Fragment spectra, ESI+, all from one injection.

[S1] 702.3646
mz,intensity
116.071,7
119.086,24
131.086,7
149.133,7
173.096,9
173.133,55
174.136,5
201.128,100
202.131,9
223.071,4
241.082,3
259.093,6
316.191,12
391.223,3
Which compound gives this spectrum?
Small ions: 149.133 C11H17+, 131.086 C10H11+, 119.086 C9H11+, 116.071 C5H10NO2+. No formula scored well. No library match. RT = 37.0 min

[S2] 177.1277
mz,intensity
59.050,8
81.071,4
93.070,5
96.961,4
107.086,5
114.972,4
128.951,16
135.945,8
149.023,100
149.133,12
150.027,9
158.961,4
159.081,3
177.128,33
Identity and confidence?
Small ions: 149.133 C11H17+, 59.050 C3H7O+. No formula scored well. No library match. RT = 37.0 min

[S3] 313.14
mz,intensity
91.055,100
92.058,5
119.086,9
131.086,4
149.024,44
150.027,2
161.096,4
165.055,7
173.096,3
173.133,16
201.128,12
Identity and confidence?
Small ions: 119.086 C9H11+, 91.055 C7H7+. Commonly read as 91.055 (benzyl or tropylium), though other structures fit. No formula scored well. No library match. RT = 37.3 min

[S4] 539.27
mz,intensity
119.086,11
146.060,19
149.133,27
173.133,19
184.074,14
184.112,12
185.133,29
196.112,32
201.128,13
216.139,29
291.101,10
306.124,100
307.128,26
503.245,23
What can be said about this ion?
Small ions: 149.133 C11H17+, 119.086 C9H11+. No formula scored well. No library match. RT = 36.8 min

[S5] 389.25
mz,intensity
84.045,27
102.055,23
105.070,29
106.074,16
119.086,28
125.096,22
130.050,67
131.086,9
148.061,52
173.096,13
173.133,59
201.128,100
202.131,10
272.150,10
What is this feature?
Small ions: 131.086 C10H11+, 130.050 C5H8NO3+, 119.086 C9H11+, 105.070 C8H9+, 102.055 C4H8NO2+, 84.045 C4H6NO+. Commonly read as 84.045 (glutamate or glutamine fragment), though other structures fit. No formula scored well. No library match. RT = 37.0 min

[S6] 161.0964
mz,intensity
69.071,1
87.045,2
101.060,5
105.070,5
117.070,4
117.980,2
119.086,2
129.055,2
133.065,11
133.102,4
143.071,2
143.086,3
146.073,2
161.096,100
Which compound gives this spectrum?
Small ions: 143.086 C11H11+, 133.102 C10H13+, 119.086 C9H11+, 117.070 C9H9+, 105.070 C8H9+, 69.071 C5H9+. No formula scored well. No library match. RT = 37.3 min

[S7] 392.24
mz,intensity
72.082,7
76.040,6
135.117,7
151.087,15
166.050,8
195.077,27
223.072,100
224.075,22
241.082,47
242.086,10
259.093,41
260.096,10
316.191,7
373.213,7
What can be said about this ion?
Small ions: 76.040 C2H6NO2+, 72.082 C4H10N+. No formula scored well. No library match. RT = 36.6 min

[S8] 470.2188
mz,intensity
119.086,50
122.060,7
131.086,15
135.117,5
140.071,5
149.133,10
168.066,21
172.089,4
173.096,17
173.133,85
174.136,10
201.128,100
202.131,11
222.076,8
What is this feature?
Small ions: 149.133 C11H17+, 131.086 C10H11+, 122.060 C7H8NO+, 119.086 C9H11+. No formula scored well. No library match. RT = 36.9 min

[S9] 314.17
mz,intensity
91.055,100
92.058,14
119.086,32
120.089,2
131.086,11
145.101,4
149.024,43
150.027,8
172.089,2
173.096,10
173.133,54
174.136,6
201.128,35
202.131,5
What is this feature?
Small ions: 131.086 C10H11+, 119.086 C9H11+, 91.055 C7H7+. Commonly read as 91.055 (benzyl or tropylium), though other structures fit. No formula scored well. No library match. RT = 37.2 min

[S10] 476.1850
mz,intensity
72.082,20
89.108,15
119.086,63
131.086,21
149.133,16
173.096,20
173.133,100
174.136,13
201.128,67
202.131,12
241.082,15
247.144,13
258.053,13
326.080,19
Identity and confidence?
Small ions: 149.133 C11H17+, 131.086 C10H11+, 119.086 C9H11+, 89.108 C4H13N2+, 72.082 C4H10N+. No formula scored well. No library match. RT = 37.0 min

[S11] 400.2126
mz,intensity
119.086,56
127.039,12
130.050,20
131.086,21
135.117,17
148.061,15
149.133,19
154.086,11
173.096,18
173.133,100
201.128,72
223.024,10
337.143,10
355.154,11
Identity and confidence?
Small ions: 149.133 C11H17+, 131.086 C10H11+, 130.050 C5H8NO3+, 119.086 C9H11+. No formula scored well. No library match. RT = 37.2 min

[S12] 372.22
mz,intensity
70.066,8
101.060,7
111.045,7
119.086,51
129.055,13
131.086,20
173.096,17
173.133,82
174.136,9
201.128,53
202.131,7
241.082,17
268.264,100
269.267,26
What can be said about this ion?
Small ions: 131.086 C10H11+, 119.086 C9H11+, 111.045 C6H7O2+, 101.060 C5H9O2+, 70.066 C4H8N+. No formula scored well. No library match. RT = 37.1 min

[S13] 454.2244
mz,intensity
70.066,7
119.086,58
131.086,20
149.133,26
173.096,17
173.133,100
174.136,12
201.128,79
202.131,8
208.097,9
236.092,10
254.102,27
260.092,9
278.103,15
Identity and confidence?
Small ions: 149.133 C11H17+, 131.086 C10H11+, 119.086 C9H11+, 70.066 C4H8N+. No formula scored well. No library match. RT = 36.7 min

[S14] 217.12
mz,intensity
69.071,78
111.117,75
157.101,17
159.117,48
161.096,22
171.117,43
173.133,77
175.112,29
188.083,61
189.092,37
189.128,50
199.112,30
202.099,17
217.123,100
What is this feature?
Small ions: 111.117 C8H15+, 69.071 C5H9+. No formula scored well. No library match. RT = 36.9 min

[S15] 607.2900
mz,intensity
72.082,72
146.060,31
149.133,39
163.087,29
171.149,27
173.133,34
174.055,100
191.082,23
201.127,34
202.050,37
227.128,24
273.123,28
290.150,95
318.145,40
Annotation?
Small ions: 149.133 C11H17+, 72.082 C4H10N+. No formula scored well. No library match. RT = 36.8 min

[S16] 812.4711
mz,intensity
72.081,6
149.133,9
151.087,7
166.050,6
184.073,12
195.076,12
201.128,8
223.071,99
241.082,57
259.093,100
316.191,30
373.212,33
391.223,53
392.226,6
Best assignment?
Small ions: 149.133 C11H17+, 72.081 C4H10N+. No formula scored well. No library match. RT = 36.8 min

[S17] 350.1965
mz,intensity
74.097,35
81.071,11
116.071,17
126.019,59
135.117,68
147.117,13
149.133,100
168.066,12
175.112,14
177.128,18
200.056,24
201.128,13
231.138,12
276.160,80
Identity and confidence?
Small ions: 149.133 C11H17+, 147.117 C11H15+, 126.019 C5H4NO3+, 116.071 C5H10NO2+, 81.071 C6H9+, 74.097 C4H12N+. No formula scored well. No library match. RT = 37.1 min

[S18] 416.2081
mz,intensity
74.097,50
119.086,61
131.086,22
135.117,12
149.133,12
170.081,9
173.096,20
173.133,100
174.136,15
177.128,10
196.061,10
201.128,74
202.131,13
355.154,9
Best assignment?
Small ions: 149.133 C11H17+, 131.086 C10H11+, 119.086 C9H11+, 74.097 C4H12N+. No formula scored well. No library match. RT = 36.6 min

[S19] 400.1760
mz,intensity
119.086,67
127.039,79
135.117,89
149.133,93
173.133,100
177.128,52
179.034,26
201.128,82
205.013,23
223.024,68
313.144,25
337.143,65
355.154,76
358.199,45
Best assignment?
Small ions: 149.133 C11H17+, 119.086 C9H11+. No formula scored well. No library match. RT = 37.0 min

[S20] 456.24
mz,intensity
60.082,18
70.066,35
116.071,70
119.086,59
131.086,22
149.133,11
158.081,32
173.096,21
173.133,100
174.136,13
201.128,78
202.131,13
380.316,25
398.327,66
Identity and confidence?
Small ions: 149.133 C11H17+, 131.086 C10H11+, 119.086 C9H11+, 116.071 C5H10NO2+, 70.066 C4H8N+, 60.082 C3H10N+. Commonly read as 70.066 (proline immonium), though other structures fit. No formula scored well. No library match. RT = 37.0 min

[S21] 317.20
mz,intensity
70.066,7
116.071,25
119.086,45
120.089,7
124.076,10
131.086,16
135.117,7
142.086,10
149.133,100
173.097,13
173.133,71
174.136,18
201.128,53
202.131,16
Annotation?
Small ions: 149.133 C11H17+, 131.086 C10H11+, 119.086 C9H11+, 116.071 C5H10NO2+, 70.066 C4H8N+. No formula scored well. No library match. RT = 36.9 min

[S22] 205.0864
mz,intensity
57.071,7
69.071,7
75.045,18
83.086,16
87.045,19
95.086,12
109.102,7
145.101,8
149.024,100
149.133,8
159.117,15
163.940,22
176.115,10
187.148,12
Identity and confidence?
Small ions: 145.101 C11H13+, 95.086 C7H11+, 87.045 C4H7O2+, 83.086 C6H11+, 69.071 C5H9+, 57.071 C4H9+. No formula scored well. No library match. RT = 36.9 min

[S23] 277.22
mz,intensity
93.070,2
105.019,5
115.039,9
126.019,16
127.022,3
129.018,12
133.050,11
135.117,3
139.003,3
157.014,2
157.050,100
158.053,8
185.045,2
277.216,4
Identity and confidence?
No formula scored well. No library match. RT = 36.8 min

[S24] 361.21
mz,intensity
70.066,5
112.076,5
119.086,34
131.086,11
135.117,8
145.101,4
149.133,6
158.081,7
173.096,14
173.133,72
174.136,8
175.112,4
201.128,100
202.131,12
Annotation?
Small ions: 149.133 C11H17+, 131.086 C10H11+, 119.086 C9H11+, 112.076 C6H10NO+, 70.066 C4H8N+. No formula scored well. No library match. RT = 36.9 min

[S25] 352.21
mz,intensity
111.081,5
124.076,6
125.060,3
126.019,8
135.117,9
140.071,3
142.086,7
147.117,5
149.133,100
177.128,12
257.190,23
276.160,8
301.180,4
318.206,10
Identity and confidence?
Small ions: 149.133 C11H17+, 147.117 C11H15+, 126.019 C5H4NO3+, 111.081 C7H11O+. No formula scored well. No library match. RT = 37.0 min

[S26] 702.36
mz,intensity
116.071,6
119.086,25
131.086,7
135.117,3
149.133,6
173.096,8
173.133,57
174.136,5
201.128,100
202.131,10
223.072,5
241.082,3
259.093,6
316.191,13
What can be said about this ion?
Small ions: 149.133 C11H17+, 131.086 C10H11+, 119.086 C9H11+, 116.071 C5H10NO2+. No formula scored well. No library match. RT = 36.7 min

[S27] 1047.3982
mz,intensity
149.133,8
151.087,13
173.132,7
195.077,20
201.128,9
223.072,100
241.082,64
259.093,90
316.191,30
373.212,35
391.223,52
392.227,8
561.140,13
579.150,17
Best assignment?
Small ions: 149.133 C11H17+. No formula scored well. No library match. RT = 37.0 min

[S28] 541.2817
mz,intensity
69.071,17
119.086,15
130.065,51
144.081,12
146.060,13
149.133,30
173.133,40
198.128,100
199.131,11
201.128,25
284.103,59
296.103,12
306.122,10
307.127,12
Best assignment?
Small ions: 149.133 C11H17+, 144.081 C10H10N+, 130.065 C9H8N+, 119.086 C9H11+, 69.071 C5H9+. Commonly read as 130.065 (indole methylene), though other structures fit. No formula scored well. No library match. RT = 37.1 min

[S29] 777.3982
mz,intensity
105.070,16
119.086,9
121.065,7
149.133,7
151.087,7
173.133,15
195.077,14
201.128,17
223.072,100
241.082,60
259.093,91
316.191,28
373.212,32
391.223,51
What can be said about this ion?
Small ions: 149.133 C11H17+, 121.065 C8H9O+, 119.086 C9H11+, 105.070 C8H9+. No formula scored well. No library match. RT = 36.7 min

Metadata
Species: Aspergillus aculeatus
Acquired on: Q Exactive
Title: FAC-MS A terreus
